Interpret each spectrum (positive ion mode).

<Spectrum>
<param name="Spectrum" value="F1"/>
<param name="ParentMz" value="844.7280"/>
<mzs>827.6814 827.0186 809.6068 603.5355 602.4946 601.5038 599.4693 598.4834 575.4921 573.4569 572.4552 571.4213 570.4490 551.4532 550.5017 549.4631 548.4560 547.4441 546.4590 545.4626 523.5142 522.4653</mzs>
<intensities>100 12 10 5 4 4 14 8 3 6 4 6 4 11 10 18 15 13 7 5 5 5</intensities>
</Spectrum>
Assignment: The ion is C53H96NO6+. The selected precursor is its M+2 isotope peak. Eluted at 1583 s.

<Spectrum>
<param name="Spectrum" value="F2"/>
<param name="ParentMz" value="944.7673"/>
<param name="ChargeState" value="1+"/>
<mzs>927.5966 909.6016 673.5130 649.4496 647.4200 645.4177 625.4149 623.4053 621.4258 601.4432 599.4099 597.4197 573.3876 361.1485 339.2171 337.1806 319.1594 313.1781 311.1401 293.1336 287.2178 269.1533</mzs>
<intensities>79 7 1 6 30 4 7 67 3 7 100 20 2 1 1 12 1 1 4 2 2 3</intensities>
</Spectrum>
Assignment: Ion formula probably C61H102NO6+. Much of the strong signal is not assigned to this ion. Eluted at 1583 s.

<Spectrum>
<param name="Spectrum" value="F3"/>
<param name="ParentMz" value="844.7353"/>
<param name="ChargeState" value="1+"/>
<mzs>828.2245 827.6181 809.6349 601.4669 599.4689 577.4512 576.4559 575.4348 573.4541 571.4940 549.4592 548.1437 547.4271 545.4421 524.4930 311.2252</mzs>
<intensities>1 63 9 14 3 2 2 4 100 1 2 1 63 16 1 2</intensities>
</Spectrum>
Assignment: Ion formula probably C53H98NO6+. A better scan would help confirm this. Eluted at 1595 s.

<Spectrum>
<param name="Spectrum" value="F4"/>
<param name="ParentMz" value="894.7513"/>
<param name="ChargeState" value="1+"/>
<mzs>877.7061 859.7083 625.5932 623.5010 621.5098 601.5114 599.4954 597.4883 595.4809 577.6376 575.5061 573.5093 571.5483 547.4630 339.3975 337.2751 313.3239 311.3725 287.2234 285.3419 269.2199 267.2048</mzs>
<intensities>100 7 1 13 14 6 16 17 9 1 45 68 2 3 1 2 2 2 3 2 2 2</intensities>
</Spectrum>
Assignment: The ion is C57H100NO6+. Confidence 0.91. Eluted at 1596 s.
Peak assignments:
  m/z 623.5010 C41H67O4+
  m/z 621.5098 C38H69O6+
  m/z 597.4883 C39H65O4+
  m/z 575.5061 C40H65NO+•
  m/z 573.5093 C34H69O6+

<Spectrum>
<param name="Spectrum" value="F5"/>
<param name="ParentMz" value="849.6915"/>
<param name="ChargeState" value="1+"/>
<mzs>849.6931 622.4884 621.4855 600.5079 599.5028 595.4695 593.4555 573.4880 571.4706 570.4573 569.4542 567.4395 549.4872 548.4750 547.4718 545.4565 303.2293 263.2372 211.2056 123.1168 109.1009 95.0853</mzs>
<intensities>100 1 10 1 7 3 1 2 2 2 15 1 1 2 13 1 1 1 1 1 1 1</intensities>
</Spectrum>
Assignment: Ion formula probably C53H94NaO6+. Eluted at 1601 s.
Peak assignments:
  m/z 849.6931 C53H94NaO6+ precursor
  m/z 621.4855 C39H66NaO4+
  m/z 599.5028 C39H67O4+
  m/z 593.4555 C37H62NaO4+
  m/z 573.4880 C37H65O4+
  m/z 549.4872 C35H65O4+
  m/z 547.4718 C35H63O4+
  m/z 545.4565 C35H61O4+
  m/z 303.2293 C18H32NaO2+
  m/z 263.2372 C18H31O+
  m/z 211.2056 C14H27O+
  m/z 123.1168 C9H15+
  m/z 109.1009 C8H13+
  m/z 95.0853 C7H11+

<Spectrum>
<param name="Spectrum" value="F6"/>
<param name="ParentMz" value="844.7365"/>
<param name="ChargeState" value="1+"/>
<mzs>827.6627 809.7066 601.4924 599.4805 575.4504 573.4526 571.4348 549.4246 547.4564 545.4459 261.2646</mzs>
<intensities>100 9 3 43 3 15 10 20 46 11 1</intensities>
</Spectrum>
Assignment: Ion formula probably C53H98NO6+. A better scan would help confirm this. Much of the strong signal is not assigned to this ion. Eluted at 1603 s.

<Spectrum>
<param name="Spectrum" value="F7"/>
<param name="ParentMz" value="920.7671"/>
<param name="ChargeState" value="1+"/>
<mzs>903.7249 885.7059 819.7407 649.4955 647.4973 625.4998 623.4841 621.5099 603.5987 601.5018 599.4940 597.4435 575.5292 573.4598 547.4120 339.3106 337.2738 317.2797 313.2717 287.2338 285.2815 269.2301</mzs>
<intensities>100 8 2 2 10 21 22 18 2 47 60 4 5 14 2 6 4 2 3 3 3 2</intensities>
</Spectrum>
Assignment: Ion formula probably C59H102NO6+. Eluted at 1603 s.

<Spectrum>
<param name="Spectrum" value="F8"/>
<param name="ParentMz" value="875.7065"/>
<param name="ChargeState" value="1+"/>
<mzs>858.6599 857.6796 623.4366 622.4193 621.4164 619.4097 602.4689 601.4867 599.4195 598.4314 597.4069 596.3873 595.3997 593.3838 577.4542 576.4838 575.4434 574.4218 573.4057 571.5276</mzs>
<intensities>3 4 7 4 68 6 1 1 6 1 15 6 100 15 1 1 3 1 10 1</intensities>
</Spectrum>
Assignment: The ion is C55H96NaO6+. A better scan would help confirm this. Eluted at 1604 s.

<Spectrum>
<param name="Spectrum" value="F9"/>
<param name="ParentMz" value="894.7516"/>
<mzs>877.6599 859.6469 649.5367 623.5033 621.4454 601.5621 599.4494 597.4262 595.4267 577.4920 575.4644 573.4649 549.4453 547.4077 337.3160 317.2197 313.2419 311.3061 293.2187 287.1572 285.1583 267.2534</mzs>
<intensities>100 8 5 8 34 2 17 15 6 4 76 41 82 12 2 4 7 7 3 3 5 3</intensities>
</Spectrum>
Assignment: Ion formula probably C57H100NO6+. Much of the strong signal is not assigned to this ion. Eluted at 1605 s.

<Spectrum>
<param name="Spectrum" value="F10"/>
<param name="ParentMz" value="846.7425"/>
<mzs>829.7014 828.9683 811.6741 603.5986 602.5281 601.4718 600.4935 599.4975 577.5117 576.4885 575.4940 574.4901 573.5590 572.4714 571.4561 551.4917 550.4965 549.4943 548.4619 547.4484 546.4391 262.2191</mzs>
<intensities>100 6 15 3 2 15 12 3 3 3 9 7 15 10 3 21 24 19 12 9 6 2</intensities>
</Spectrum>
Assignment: The ion is C53H98NO6+. The selected precursor is its M+2 isotope peak. Eluted at 1608 s.

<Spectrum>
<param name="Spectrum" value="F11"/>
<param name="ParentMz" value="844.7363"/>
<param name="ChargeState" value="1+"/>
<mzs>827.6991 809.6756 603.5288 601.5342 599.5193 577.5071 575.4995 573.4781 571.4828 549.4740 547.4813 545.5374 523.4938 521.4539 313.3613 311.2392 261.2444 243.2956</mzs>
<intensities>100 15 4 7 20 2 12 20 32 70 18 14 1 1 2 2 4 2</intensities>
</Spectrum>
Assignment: The ion is C53H98NO6+. Eluted at 1611 s.

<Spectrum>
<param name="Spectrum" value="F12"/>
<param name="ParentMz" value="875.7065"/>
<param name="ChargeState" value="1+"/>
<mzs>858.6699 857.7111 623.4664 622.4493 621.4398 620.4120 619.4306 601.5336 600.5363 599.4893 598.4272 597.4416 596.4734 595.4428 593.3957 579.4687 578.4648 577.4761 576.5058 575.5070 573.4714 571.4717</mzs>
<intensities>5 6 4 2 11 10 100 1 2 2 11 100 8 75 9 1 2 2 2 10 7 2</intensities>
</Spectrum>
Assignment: The ion is C55H96NaO6+. A better scan would help confirm this. Eluted at 1612 s.

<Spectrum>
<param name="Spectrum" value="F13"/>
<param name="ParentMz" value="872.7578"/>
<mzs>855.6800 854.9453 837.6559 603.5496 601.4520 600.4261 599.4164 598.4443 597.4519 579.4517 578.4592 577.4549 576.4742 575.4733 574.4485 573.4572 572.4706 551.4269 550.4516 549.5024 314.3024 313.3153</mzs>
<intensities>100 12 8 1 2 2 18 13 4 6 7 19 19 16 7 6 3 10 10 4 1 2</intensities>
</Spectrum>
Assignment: Ion formula probably C55H100NO6+. The selected precursor is its M+2 isotope peak. Eluted at 1617 s.

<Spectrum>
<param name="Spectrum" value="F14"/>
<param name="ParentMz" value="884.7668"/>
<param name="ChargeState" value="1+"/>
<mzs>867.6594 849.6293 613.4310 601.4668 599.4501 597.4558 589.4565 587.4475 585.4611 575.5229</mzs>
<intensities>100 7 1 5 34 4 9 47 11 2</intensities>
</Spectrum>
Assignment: Ion formula probably C56H102NO6+. Much of the strong signal is not assigned to this ion. Eluted at 1618 s.

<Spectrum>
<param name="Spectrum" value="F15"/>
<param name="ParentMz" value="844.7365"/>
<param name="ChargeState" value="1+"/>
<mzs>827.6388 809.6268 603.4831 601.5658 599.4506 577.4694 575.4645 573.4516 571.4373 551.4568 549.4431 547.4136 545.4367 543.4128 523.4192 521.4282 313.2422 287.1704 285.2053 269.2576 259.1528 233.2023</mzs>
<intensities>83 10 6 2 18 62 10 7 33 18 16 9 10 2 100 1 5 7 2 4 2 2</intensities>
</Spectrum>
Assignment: Ion formula probably C53H98NO6+. Eluted at 1620 s.

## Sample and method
Organism or sample type: Homo sapiens
Instrument: LTQ Velos ETD
Run details: material: blood plasma; clinical group: undiagnosed disease network participant (proband or relative); method: LC-MS/MS lipidomics positive mode
Data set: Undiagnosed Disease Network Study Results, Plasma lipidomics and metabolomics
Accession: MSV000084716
